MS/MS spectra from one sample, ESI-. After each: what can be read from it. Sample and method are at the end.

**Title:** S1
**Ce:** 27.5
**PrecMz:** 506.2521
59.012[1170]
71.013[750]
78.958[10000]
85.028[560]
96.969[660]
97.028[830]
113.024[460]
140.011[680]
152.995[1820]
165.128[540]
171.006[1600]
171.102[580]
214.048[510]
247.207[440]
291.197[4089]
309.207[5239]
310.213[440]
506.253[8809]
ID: Ion C23H41NO9P-, likely [M-H]- of C23H42NO9P; structure open.

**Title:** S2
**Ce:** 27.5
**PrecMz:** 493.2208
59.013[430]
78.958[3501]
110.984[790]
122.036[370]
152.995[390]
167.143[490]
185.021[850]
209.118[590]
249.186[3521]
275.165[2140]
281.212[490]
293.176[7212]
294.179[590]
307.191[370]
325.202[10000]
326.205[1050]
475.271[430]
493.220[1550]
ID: Tentative composition C22H38O10P-. Estimated probability 0.68.
Peak formulas, by exact mass: 493.220 = C22H38O10P- precursor; 325.202 = C18H29O5-; 293.176 = C17H25O4-; 281.212 = C17H29O3-; 275.165 = C17H23O3-; 249.186 = C16H25O2-; 209.118 = C12H17O3-; 185.021 = C4H10O6P-; 167.143 = C11H19O-

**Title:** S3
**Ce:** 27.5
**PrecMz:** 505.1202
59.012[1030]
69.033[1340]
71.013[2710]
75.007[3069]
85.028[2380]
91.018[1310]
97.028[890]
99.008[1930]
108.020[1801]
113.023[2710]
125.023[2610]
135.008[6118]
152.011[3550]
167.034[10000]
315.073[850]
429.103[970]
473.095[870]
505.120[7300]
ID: By mass alone: 108.020 C4H2N3O-.

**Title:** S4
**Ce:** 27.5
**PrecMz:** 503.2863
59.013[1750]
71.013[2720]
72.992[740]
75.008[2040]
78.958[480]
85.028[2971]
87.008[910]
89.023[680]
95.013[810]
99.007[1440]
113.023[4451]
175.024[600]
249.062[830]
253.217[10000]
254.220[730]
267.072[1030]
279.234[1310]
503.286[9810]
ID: Ion C25H43O10-, likely [M-H]- of C25H44O10; structure open.

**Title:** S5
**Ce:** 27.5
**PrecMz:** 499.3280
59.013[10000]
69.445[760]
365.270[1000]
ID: Tentative composition C27H47O8-.

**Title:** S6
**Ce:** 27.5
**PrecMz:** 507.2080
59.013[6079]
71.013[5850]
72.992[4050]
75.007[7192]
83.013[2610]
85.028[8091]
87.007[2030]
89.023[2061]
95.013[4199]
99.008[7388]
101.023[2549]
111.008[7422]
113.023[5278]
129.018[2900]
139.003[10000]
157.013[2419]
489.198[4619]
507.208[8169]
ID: Mass differences fit H2O to 489.198.

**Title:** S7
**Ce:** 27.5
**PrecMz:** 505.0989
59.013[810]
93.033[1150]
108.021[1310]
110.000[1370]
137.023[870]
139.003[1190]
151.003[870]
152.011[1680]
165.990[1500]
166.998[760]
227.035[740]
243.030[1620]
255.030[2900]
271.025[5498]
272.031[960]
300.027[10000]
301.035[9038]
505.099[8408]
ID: By mass alone: 108.021 C4H2N3O-. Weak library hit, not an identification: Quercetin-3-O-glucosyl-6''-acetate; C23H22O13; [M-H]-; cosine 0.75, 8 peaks.

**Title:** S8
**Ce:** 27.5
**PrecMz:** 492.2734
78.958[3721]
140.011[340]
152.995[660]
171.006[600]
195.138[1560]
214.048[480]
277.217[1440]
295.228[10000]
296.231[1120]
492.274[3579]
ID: Tentatively the lipid LPE 18:2;O (C23H44NO8P, [M-H]-). Estimated probability 0.90.
Peak formulas, by exact mass: 492.274 = C23H43NO8P- precursor; 295.228 = C18H31O3-; 277.217 = C18H29O2-; 214.048 = C5H13NO6P-; 195.138 = C12H19O2-; 171.006 = C3H8O6P-; 152.995 = C3H6O5P-

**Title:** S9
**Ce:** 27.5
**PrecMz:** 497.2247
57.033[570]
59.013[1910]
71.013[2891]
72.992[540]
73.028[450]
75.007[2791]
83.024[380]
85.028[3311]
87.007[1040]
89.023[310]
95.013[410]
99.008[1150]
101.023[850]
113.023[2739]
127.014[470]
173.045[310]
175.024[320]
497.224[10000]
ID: Ranked ion formulas (unconfirmed): C22H33N4O9- (86% of fragment height).

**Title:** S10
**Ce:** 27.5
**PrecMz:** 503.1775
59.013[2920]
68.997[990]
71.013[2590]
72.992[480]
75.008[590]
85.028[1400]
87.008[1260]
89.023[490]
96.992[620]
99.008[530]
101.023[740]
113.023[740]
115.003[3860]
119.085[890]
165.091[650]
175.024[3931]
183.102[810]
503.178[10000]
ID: Ion C22H31O13-, likely [M-H]- of C22H32O13; structure open.

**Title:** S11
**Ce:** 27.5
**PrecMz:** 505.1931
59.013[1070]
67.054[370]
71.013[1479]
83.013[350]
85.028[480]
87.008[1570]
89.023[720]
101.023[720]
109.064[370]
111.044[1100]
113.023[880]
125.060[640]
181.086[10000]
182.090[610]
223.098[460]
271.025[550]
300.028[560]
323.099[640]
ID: Tentative composition C22H33O13-. This spectrum alone may not be enough to confirm it. Estimated probability 0.65.
Ranked candidates for C21H32O11 [M+HCOO]-: C=C(C)C1CC=C(C(=O)OC2OC(COC3OCC(O)C(O)C3O)C(O)C(O)C2O)CC1 (0.13); CC1(C)C2CC=C(C(=O)OC3OC(COC4OCC(O)C(O)C4O)C(O)C(O)C3O)C1C2 (0.04); CC(CCc1ccc(O)cc1)OC1OC(COC2OCC(O)C(O)C2O)C(O)C(O)C1O (0.03); something else (0.80)
Peak formulas, by exact mass: 323.099 = C12H19O10-; 223.098 = C12H15O4-; 181.086 = C10H13O3-

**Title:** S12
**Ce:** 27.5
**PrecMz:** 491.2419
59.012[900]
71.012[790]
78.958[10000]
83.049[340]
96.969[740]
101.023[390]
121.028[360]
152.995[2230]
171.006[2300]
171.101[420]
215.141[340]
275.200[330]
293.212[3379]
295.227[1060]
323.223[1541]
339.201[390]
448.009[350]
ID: Ion C23H40O9P-, likely [M-H]- of C23H41O9P; structure open. Estimated probability 0.79.
Peak formulas, by exact mass: 323.223 = C19H31O4-; 295.227 = C18H31O3-; 293.212 = C18H29O3-; 171.006 = C3H8O6P-; 152.995 = C3H6O5P-

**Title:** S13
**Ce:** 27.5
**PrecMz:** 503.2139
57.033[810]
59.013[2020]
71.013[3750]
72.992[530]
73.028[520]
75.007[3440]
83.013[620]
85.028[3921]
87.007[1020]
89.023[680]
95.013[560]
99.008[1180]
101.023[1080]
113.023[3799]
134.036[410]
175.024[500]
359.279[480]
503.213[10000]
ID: Tentative composition C23H35O12-. This spectrum alone may not be enough to confirm it.

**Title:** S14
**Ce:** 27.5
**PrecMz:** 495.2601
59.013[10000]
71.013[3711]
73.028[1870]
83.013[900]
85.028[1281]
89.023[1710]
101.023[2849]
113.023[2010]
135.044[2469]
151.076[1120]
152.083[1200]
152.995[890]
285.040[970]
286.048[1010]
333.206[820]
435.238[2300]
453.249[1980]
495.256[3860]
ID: Mass differences fit C2H2O to 453.249, C2H4O2 to 435.238. By mass alone: 152.083 C7H10N3O-.

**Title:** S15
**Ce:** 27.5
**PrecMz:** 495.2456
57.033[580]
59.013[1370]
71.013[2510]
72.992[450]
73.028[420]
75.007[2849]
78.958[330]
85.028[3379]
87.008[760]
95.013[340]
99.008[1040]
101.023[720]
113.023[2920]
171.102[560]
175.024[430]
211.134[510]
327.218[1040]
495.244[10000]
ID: Ion C22H39O12-, likely [M-H]- of C22H40O12; structure open.

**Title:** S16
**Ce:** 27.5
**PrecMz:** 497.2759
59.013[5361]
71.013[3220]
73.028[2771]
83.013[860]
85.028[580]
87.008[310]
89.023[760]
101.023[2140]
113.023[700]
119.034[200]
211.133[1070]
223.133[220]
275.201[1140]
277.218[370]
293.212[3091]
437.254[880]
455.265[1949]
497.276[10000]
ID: Mass differences fit C2H2O to 455.265, C2H4O2 to 437.254.

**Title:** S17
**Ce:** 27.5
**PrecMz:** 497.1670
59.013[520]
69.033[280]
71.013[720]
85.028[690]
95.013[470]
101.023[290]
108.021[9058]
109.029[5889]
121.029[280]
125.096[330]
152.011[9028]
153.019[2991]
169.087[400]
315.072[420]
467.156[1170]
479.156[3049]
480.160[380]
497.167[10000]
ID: Likely metal adduct ion. Estimated probability 0.59.

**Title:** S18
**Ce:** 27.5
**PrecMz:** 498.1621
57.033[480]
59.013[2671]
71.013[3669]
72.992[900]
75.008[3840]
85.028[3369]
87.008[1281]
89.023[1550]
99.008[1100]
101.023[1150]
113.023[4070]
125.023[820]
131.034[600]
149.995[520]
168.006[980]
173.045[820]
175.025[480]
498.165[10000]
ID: Not annotated.

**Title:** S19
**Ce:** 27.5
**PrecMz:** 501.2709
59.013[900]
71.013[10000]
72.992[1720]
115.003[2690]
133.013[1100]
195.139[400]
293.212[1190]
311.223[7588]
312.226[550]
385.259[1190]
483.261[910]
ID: Ranked ion formulas (unconfirmed): C26H37N4O6- (80% of fragment height).

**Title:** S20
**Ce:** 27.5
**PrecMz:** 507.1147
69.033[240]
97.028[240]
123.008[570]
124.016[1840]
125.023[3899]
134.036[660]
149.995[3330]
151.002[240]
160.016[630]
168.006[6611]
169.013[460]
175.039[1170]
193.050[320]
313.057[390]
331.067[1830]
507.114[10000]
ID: No annotation.

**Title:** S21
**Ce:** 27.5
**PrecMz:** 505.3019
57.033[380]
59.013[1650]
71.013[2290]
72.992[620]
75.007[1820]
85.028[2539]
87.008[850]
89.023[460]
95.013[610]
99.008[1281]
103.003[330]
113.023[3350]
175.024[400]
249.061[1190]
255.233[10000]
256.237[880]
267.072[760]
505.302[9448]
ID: Tentative composition C25H45O10-. This spectrum alone may not be enough to confirm it.

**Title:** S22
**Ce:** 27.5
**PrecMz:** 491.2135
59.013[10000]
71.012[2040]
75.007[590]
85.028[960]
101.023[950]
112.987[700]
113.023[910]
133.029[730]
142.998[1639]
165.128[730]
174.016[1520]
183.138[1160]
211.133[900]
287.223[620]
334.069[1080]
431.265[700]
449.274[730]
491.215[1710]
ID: Ion C22H35O12-, likely [M-H]- of C22H36O12; structure open.

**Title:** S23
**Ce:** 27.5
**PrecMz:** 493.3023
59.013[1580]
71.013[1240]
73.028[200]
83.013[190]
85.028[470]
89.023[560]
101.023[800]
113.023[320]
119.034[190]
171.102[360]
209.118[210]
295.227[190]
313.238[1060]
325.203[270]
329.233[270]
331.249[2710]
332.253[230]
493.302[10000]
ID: Mass differences fit C6H10O5 to 331.249, C6H12O6 to 313.238. Ranked ion formulas (unconfirmed): C25H41N4O6- (94% of fragment height).

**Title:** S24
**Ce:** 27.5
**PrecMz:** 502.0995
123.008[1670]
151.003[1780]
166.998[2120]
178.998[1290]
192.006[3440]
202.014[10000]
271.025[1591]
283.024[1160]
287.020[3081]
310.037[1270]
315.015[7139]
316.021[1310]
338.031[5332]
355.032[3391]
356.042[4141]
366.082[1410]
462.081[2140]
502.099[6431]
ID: Mass differences fit C6H10O4 to 356.042.

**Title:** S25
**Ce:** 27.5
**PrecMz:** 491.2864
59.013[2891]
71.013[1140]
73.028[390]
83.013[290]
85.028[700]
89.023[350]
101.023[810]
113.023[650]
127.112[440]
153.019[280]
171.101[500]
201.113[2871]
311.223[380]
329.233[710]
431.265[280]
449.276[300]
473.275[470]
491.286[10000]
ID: Mass differences fit C2H2O to 449.276, C6H10O5 to 329.233, C6H12O6 to 311.223.

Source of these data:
Study organism: Albizia julibrissin
MS platform: Q Exactive
Project: Reference metabolome of Albizia julibrissin, several tissues, redundant spectra removed
